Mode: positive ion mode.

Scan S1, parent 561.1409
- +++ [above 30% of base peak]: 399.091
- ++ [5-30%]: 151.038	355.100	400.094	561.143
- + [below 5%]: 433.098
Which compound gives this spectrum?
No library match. Formula candidates: C17H30N4O15P+, score 0.10. It comes off at 2.0 min.

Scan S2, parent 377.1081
- +++ [above 30% of base peak]: 129.054 [C6H9O3+]
- ++ [5-30%]: 81.034 [C5H5O+]	85.029 [C4H5O2+]	109.028 [C6H5O2+]	127.039 [C6H7O3+]	159.029 [C6H7O5+]
- + [below 5%]: 83.050	87.008 [C3H3O3+]	97.028	129.022	171.022	171.064
Annotation?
Tentatively Furaneol 4-(6-malonylglucoside), CC1=C(OC2OC(COC(=O)CC(=O)O)C(O)C(O)C2O)C(=O)C(C)O1 or a related isomer (C15H20O11, [M+H]+). (p = 0.53). It comes off at 2.6 min.
Structure candidates for C15H20O11 [M+H]+, most likely first: Furaneol 4-(6-malonylglucoside), CC1=C(OC2OC(COC(=O)CC(=O)O)C(O)C(O)C2O)C(=O)C(C)O1 53% | CC1=C(OC2OC(COC(=O)CC(=O)O)C(O)C(O)C2O)OC(C)C1=O 5% | something else 42%

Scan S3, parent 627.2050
- +++ [above 30% of base peak]: 161.059 [C10H9O2+]	193.085 [C11H13O3+]
- ++ [5-30%]: 133.064 [C9H9O+]	162.061	194.090	624.032
What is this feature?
[2M+H]+ of C14H19NO5S; best candidate, uncertain: S-sinapyl-cysteine, COc1cc(C=CCSCC(N)C(=O)O)cc(OC)c1O. This ion alone may not settle the call. (p = 0.57). It comes off at 3.1 min.

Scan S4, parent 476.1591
- +++ [above 30% of base peak]: 161.059 [C10H9O2+]	193.086 [C11H13O3+]
- ++ [5-30%]: 105.071 [C8H9+]	133.064 [C9H9O+]	146.027	162.063
- + [below 5%]: 134.067	188.036	194.091	248.058 [C9H14NO5S+]	266.066
Best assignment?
Ion formula probably C20H30NO10S+. (p = 0.69). It comes off at 3.2 min.

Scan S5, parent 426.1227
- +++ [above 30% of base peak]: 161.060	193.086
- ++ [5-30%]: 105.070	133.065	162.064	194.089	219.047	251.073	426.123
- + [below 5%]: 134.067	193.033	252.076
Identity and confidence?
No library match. Formula: undetermined. Small ions: 105.070 C8H9+. It comes off at 3.5 min.

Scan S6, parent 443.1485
- +++ [above 30% of base peak]: 133.064 [C9H9O+]	161.060 [C10H9O2+]
- ++ [5-30%]: 105.070 [C8H9+]	162.063	193.086 [C11H13O3+]	251.069
- + [below 5%]: 122.027 [C3H8NO2S+]	130.049 [C5H8NO3+]	134.068	143.059	194.090
Which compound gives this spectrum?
Ion C19H27N2O8S+, likely [M+H]+ of C19H26N2O8S; structure open. Likely class: Carboxylic acids and derivatives. (p = 0.88). It comes off at 3.6 min.
Structure candidates for C19H26N2O8S [M+H]+, most likely first: N-gamma-glutamyl-S-sinapyl-cysteine, COc1cc(C=CCSCC(NC(=O)CCC(N)C(=O)O)C(=O)O)cc(OC)c1O 27% | something else 73%

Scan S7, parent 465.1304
- +++ [above 30% of base peak]: 161.059 [C10H9O2+]	215.067	301.126	463.179
- ++ [5-30%]: 133.064	152.033 [C7H6NO3+]	162.064	185.048 [C5H13O5S+]	193.085 [C11H13O3+]	203.052	255.039	273.053	336.087 [C14H19NNaO5S+]	465.126 [C19H26N2NaO8S+ precursor]
Which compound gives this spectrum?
Ion C19H26N2NaO8S+, likely [M+Na]+ of C19H26N2O8S; structure open. This ion alone may not settle the call. (p = 0.82). It comes off at 3.6 min.

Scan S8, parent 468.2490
- +++ [above 30% of base peak]: 147.044 [C9H7O2+]	177.055 [C10H9O3+]	204.102 [C12H14NO2+]	322.212 [C17H28N3O3+]	468.249 [C26H34N3O5+ precursor]
- ++ [5-30%]: 145.028 [C9H5O2+]	178.059	205.102	234.113 [C13H16NO3+]	235.117	248.126	275.176 [C16H23N2O2+]	292.202 [C16H26N3O2+]	293.203
Annotation?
Tentatively COc1cc(C=CC(=O)NCCCCN(CCCN)C(=O)C=Cc2ccc(O)cc2)ccc1O or a related isomer (C26H33N3O5, [M+H]+). Likely class: Cinnamic acids and derivatives. (p = 0.53). It comes off at 3.9 min.
Structure candidates for C26H33N3O5 [M+H]+, most likely first: COc1cc(C=CC(=O)NCCCCN(CCCN)C(=O)C=Cc2ccc(O)cc2)ccc1O 12% | COc1cc(C=CC(=O)NCCCCNCCCNC(=O)C=Cc2ccc(O)cc2)ccc1O 11% | COc1cc(C=CC(=O)N(CCCCN)CCCNC(=O)C=Cc2ccc(O)cc2)ccc1O 10% | COc1cc(C=CC(=O)NCCCNCCCCNC(=O)C=Cc2ccc(O)cc2)ccc1O 5% | something else 62%

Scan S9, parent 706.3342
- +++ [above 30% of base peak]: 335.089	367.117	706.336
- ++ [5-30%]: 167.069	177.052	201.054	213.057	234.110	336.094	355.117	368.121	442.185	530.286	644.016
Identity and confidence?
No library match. Formula candidates: C41H47F3NO6+, score 0.84. Top candidate: [M+H]+ of C41H46F3NO6. Assuming C41H47F3NO6+: main product ions: 201.054 C12H9O3+, 167.069 C7H10F3O+. It comes off at 4.3 min.

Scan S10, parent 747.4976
- +++ [above 30% of base peak]: 148.997 [C2H7NaO4P+]	575.504	603.534	604.538	621.489	747.496 [C41H73NaO8P+ precursor]
- ++ [5-30%]: 265.254 [C18H33O+]	576.508	599.505 [C39H67O4+]	601.514	622.487	623.507	625.509	745.475
Annotation?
Ion C41H73NaO8P+, likely [M+Na]+ of C41H73O8P; structure open. Likely class: Glycerophospholipids. (p = 0.95). It comes off at 9.8 min.
Structure candidates for C41H73O8P [M+Na]+, most likely first: CCCCCC=CCC=CCCCCCCCC(=O)OCC(COP(=O)(O)OCC)OC(=O)CCCCCCCC=CCC=CCCCCC 30% | CCCC=CCC=CCCCCCCCC(=O)OCC(COP(=O)(O)OCC)OC(=O)CCCCCCCCCC=CCC=CCCCCC 12% | CCC=CCC=CCC=CCC=CCCC(=O)OC(COC(=O)CCCCCCCCCCCCCCCCCCC)COP(=O)(O)OCC 5% | CCCCC=CCC=CCCCCCCCC(=O)OCC(COP(=O)(O)OCC)OC(=O)CCCCCCCC=CCC=CCCCCCC 4% | something else 49%

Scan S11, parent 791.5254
- +++ [above 30% of base peak]: 791.530 [C45H75O11+ precursor]
- ++ [5-30%]: 511.288 [C27H43O9+]	535.289 [C29H43O9+]
- + [below 5%]: 190.905	339.289 [C21H39O3+]	512.293	536.290	615.499 [C39H67O5+]	789.539
What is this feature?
Ion formula probably C45H75O11+. This scan alone may not settle the call. (p = 0.69). It comes off at 10.9 min.

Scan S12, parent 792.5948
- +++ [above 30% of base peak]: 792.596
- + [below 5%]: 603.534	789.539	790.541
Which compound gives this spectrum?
The ion is C44H83NNaO9+. This ion alone may not settle the call. It comes off at 11.0 min.

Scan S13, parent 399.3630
- +++ [above 30% of base peak]: 97.066 [C6H9O+]	109.065 [C7H9O+]	399.364 [C28H47O+ precursor]
- ++ [5-30%]: 81.073	95.086 [C7H11+]	107.083	110.068	121.103	123.079	147.111	149.130	159.118	227.178	381.349 [C28H45+ (H2O lost)]
What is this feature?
[M+H]+ of C28H46O; best candidate, uncertain: campest-4-en-3-one, CC(C)C(C)CCC(C)C1CCC2C3CCC4=CC(=O)CCC4(C)C3CCC12C. Likely class: Steroids and steroid derivatives. (p = 0.67). It comes off at 11.0 min.
Structure candidates for C28H46O [M+H]+, most likely first: campest-4-en-3-one, CC(C)C(C)CCC(C)C1CCC2C3CCC4=CC(=O)CCC4(C)C3CCC12C 67% | CCC(C)CCCC(C)C1CCC2C3CCC4=CC(=O)CCC4(C)C3CCC12C 3% | something else 30%

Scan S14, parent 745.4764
- +++ [above 30% of base peak]: 745.476 [C41H71NaO8P+ precursor]
- ++ [5-30%]: 170.980	301.210	467.258 [C25H40O6P+]	489.240 [C25H39NaO6P+]
- + [below 5%]: 148.998 [C2H7NaO4P+]	325.209	443.251 [C21H41NaO6P+]	465.236 [C23H39NaO6P+]	490.238	575.522	601.517	623.505	743.451
Identity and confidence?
Ion C41H71NaO8P+, likely [M+Na]+ of C41H71O8P; structure open. Likely class: Glycerophospholipids. This scan alone may not settle the call. (p = 0.88). It comes off at 12.1 min.
Structure candidates for C41H71O8P [M+Na]+, most likely first: CCC=CCC=CCC=CCCCCCCCC(=O)OC(COC(=O)CCCCCCCC=CCC=CCCCCC)COP(=O)(O)OCC 30% | something else 70%

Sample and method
Source given for the study: food metagenome
Instrument: maXis
Preparation in this study: Global FoodOmics ethanol extraction; C18 reversed-phase UHPLC; Bruker maXis Impact QTOF, positive polarity data-dependent LC-MS/MS.
Run details: food type: Pineapple_raw; method: C18 RP-UHPLC, positive mode, Bruker maXis Impact; extract: ethanol; setting: food
Title: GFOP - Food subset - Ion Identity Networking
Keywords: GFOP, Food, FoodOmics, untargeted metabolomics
